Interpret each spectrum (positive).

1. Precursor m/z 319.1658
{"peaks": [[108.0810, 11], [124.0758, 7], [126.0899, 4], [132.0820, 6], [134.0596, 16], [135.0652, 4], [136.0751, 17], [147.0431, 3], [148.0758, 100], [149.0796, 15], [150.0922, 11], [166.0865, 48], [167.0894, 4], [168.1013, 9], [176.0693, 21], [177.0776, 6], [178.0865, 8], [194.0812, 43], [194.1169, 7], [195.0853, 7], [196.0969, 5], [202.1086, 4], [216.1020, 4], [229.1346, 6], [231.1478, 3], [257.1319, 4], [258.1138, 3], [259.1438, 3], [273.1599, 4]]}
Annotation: Ion C17H23N2O4+, likely [M+H]+ of C17H22N2O4; structure open. RT = 170 s

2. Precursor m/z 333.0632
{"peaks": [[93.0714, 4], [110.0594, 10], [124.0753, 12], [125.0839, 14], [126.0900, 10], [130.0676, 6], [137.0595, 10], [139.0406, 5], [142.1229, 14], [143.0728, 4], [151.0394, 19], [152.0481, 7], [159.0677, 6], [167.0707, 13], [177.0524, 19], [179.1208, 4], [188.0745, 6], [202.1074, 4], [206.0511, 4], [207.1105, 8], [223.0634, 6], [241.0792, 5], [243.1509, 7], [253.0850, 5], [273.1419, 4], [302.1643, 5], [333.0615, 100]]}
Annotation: [M+Na]+ of C12H14N4O4S; best candidate, uncertain: Sulfadoxine, COc1ncnc(NS(=O)(=O)c2ccc(N)cc2)c1OC. Class: Benzene and substituted derivatives. RT = 173 s.
Candidates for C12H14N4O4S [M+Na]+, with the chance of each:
  58% Sulfadoxine, COc1ncnc(NS(=O)(=O)c2ccc(N)cc2)c1OC
  6% Sulfadimethoxine, COc1cc(NS(=O)(=O)c2ccc(N)cc2)nc(OC)n1
  36% other

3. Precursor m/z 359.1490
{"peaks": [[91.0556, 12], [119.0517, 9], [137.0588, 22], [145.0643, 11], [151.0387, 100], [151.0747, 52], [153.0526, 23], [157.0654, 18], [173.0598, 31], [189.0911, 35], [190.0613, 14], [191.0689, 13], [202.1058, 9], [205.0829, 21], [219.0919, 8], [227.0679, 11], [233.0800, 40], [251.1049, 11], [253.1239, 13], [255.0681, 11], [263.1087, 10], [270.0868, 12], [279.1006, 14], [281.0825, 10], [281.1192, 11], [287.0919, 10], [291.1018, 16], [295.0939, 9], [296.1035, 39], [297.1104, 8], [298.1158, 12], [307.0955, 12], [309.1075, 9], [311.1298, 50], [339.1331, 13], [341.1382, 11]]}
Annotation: Precursor loses H2O to 341.1382. Ion C20H23O6+, likely [M+H]+ of C20H22O6; structure open. RT = 178 s.
Candidates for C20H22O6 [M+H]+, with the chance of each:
  18% COc1cc(C(=O)C2COC(c3ccc(O)c(OC)c3)C2C)ccc1O
  18% pinoresinol, COc1cc(C2OCC3C(c4ccc(O)c(OC)c4)OCC23)ccc1O
  64% other

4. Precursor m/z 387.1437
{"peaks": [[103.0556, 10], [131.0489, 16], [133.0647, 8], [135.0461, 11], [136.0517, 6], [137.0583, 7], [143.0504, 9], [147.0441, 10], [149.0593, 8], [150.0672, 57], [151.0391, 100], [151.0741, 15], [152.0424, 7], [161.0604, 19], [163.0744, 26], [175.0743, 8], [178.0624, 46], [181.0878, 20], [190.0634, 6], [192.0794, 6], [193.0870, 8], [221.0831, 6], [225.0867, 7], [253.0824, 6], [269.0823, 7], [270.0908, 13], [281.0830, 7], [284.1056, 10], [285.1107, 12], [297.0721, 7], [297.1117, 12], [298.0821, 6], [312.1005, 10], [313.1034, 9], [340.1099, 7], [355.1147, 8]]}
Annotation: Ion formula probably C21H23O7+. RT = 180 s

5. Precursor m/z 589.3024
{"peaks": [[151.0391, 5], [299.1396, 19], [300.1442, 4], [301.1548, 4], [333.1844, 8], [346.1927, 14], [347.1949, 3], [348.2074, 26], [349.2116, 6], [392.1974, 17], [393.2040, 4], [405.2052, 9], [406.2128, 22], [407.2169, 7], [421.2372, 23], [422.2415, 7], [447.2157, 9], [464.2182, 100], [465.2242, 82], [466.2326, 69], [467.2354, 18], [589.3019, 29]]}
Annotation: Ion C33H41N4O6+, likely [M+H]+ of C33H40N4O6; structure open. Class: Tetrapyrroles and derivatives. RT = 187 s.
Candidates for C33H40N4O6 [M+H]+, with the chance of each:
  13% CC=C1C(=CC2=NC(=Cc3[nH]c(CC4NC(=O)C(CC)=C4C)c(C)c3CCC(=O)O)C(CCC(=O)O)=C2C)NC(=O)C1C (in silico)
  87% other

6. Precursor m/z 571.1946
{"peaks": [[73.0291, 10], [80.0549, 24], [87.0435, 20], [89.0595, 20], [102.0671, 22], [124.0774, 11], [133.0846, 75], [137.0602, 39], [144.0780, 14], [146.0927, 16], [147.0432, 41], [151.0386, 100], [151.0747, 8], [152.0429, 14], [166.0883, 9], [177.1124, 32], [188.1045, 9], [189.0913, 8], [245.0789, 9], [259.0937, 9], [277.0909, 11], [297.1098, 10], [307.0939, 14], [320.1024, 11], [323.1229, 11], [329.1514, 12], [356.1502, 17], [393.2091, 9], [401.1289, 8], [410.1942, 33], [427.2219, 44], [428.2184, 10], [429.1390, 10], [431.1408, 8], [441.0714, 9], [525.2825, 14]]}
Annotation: Small ions: 146.0927 C5H12N3O2+, 137.0602 C8H9O2+, 89.0595 C4H9O2+. RT = 194 s

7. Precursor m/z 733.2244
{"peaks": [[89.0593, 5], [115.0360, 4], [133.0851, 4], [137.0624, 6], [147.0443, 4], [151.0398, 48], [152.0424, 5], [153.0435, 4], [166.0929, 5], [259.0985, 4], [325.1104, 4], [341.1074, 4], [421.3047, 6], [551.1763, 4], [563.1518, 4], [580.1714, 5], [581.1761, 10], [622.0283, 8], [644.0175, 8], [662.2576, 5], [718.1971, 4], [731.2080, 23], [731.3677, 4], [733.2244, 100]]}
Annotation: Ion formula probably C40H38NaO12+. Another ion of the same compound would help confirm this. RT = 199 s

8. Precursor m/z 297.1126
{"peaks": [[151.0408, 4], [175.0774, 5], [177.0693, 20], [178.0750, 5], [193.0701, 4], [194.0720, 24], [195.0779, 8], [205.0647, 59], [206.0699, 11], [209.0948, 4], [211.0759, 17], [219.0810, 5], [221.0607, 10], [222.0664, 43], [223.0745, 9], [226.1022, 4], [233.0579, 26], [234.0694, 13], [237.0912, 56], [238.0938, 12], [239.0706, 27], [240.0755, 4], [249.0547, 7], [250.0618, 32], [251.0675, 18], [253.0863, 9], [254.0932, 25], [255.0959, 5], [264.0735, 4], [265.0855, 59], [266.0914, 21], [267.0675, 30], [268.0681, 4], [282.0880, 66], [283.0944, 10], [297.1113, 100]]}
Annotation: Precursor loses CH4O to 265.0855, C2H4O2 to 237.0912. Ion C18H17O4+, likely [M+H]+ of C18H16O4; structure open. RT = 216 s.
Candidates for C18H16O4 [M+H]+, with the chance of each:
  37% 5-(4-hydroxy-3-methoxyphenyl)-3-methoxynaphthalen-2-ol, COc1cc(-c2cccc3cc(O)c(OC)cc23)ccc1O
  11% Dehydroxymethylailanthoidol, C=Cc1cc(OC)c2oc(-c3ccc(O)c(OC)c3)cc2c1
  9% 8-(4-hydroxy-3-methoxyphenyl)-3-methoxynaphthalen-2-ol, COc1cc(-c2cccc3cc(OC)c(O)cc23)ccc1O
  5% COc1ccc(C=Cc2cc(OC)c3ccoc3c2)cc1O
  5% COc1ccc(C=Cc2cc(OC)c3occc3c2)cc1O
  33% other
